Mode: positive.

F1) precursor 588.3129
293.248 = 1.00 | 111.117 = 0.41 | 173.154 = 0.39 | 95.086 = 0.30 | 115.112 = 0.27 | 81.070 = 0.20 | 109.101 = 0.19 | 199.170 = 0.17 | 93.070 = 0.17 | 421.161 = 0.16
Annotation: Small ions: 173.154 C10H21O2+, 115.112 C7H15O+, 111.117 C8H15+, 109.101 C8H13+, 95.086 C7H11+, 93.070 C7H9+, 81.070 C6H9+. Ranked ion formulas (unconfirmed): C27H46N3O11+ (score 0.50, explains 92%); C39H42NO4+ (score 0.10, explains 92%). Retention time: 12.0 min.

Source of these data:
Source given for the study: environmental samples
MS platform: Q Exactive
Preparation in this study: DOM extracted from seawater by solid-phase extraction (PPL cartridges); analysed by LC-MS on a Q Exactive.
Run details: method: Q Exactive LC-MS; setting: coral reef; extract: solid-phase extraction (PPL); material: coral reef seawater dissolved organic matter
Data set: DOM - Curacao Coral Reef
